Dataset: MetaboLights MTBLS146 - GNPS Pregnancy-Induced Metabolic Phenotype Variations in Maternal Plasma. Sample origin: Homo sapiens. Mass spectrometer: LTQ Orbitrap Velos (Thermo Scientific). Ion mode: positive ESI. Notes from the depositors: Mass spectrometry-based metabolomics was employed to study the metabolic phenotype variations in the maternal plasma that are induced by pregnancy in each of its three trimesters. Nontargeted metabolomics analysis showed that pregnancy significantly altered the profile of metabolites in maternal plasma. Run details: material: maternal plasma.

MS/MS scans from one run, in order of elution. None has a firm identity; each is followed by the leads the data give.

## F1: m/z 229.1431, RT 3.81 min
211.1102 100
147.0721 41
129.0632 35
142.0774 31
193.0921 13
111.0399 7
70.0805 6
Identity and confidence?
Best ion formula, uncertain: C12H21O4+. This scan alone may not settle the call. Much of the strong signal is not assigned to this ion.

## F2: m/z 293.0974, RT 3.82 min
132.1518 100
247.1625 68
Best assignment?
Best ion formula, uncertain: C10H17N2O8+. Another ion of the same compound would help confirm this. Much of the strong signal is not assigned to this ion.

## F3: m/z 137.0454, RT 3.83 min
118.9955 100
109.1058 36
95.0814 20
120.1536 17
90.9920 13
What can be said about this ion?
Best ion formula, uncertain: C5H5N4O+. This scan alone may not settle the call. Much of the strong signal is not assigned to this ion.

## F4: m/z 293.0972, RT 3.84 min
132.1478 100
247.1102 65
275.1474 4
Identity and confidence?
Reads as metal adduct ion. This scan alone may not settle the call. Confidence 0.81.

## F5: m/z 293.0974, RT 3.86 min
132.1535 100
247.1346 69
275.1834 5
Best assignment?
Best ion formula, uncertain: C10H17N2O8+. Another ion of the same compound would help confirm this. Much of the strong signal is not assigned to this ion.

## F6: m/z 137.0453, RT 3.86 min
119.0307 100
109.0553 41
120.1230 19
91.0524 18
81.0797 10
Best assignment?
Best ion formula, uncertain: C5H5N4O+. Much of the strong signal is not assigned to this ion.

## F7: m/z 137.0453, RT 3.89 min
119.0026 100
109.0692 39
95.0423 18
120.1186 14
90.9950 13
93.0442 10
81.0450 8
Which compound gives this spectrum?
Best ion formula, uncertain: C5H5N4O+. This scan alone may not settle the call. Much of the strong signal is not assigned to this ion.

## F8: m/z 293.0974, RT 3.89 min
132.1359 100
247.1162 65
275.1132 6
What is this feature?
Best ion formula, uncertain: C10H17N2O8+. Another ion of the same compound would help confirm this. Much of the strong signal is not assigned to this ion.

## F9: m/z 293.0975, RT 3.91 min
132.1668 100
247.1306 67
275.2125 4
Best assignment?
Reads as metal adduct ion. This scan alone may not settle the call. Confidence 0.78.

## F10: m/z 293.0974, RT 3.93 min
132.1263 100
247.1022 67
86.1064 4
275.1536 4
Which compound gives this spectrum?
Best ion formula, uncertain: C10H17N2O8+. Another ion of the same compound would help confirm this.

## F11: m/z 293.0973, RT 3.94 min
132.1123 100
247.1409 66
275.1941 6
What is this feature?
Best ion formula, uncertain: C10H17N2O8+. Another ion of the same compound would help confirm this. Much of the strong signal is not assigned to this ion.

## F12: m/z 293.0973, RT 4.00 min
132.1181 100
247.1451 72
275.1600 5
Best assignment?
Best ion formula, uncertain: C10H17N2O8+. Another ion of the same compound would help confirm this. Much of the strong signal is not assigned to this ion.

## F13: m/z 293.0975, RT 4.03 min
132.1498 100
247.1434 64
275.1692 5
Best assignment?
Best ion formula, uncertain: C10H17N2O8+. Another ion of the same compound would help confirm this. Much of the strong signal is not assigned to this ion.

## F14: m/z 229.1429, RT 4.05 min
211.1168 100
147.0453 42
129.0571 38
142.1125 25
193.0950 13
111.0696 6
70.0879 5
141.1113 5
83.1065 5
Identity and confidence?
Best ion formula, uncertain: C12H21O4+. This scan alone may not settle the call. Much of the strong signal is not assigned to this ion.

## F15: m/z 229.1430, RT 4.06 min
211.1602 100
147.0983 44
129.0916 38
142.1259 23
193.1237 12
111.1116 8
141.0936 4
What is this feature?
Best ion formula, uncertain: C12H21O4+. This scan alone may not settle the call. Much of the strong signal is not assigned to this ion.

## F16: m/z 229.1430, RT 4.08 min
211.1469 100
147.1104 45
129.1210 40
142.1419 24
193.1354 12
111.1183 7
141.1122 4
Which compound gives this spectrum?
Best ion formula, uncertain: C12H21O4+. This scan alone may not settle the call. Much of the strong signal is not assigned to this ion.

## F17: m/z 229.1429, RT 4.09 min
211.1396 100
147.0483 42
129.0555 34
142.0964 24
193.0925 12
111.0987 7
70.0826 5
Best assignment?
Best ion formula, uncertain: C12H21O4+. This scan alone may not settle the call. Much of the strong signal is not assigned to this ion.

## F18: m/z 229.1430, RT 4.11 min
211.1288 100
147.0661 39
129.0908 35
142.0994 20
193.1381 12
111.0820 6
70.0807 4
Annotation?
Best ion formula, uncertain: C12H21O4+. This scan alone may not settle the call.

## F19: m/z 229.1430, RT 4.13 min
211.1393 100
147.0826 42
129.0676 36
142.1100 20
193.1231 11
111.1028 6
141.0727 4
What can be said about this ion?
Best ion formula, uncertain: C12H21O4+. This scan alone may not settle the call. Much of the strong signal is not assigned to this ion.

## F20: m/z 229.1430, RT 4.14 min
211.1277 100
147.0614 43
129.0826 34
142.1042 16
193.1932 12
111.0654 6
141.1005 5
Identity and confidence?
Best ion formula, uncertain: C12H21O4+. This scan alone may not settle the call. Much of the strong signal is not assigned to this ion.

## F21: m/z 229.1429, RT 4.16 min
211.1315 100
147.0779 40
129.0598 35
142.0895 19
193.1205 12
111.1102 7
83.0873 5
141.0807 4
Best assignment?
Ion C12H21O4+, likely [M+H]+ of C12H20O4; structure open. Confidence 0.76.
Peaks: 193.1205: C12H17O2+ (loss of 2 H2O); 211.1315: C12H19O3+ (loss of H2O)

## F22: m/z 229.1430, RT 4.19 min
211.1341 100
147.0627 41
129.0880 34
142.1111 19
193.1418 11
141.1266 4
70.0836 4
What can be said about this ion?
Best ion formula, uncertain: C12H21O4+. This scan alone may not settle the call.

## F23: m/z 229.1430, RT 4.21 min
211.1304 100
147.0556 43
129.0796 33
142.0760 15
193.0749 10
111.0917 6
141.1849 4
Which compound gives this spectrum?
Ion C12H21O4+, likely [M+H]+ of C12H20O4; structure open. Much of the strong signal is not assigned to this ion.

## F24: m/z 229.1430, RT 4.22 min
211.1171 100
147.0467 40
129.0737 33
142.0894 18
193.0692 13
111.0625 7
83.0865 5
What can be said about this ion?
Composition C12H21O4+; not identified further. This scan alone may not settle the call. Much of the strong signal is not assigned to this ion.

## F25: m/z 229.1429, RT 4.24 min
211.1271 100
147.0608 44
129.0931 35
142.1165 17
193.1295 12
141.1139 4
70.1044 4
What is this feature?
Best ion formula, uncertain: C12H21O4+. This scan alone may not settle the call. Much of the strong signal is not assigned to this ion.

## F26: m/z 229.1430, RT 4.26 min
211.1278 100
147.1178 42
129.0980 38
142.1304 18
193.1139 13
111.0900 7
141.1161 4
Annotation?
Best ion formula, uncertain: C12H21O4+. This scan alone may not settle the call. Much of the strong signal is not assigned to this ion.

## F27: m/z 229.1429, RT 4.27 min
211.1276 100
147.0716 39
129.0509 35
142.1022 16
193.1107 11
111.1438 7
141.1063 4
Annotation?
Best ion formula, uncertain: C12H21O4+. This scan alone may not settle the call. Much of the strong signal is not assigned to this ion.

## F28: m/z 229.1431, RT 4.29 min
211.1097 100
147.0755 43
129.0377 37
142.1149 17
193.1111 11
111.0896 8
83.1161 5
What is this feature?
Best ion formula, uncertain: C12H21O4+. This scan alone may not settle the call. Much of the strong signal is not assigned to this ion.

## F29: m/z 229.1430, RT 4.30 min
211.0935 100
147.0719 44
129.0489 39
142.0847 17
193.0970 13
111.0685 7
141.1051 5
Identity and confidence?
Best ion formula, uncertain: C12H21O4+. This scan alone may not settle the call. Much of the strong signal is not assigned to this ion.
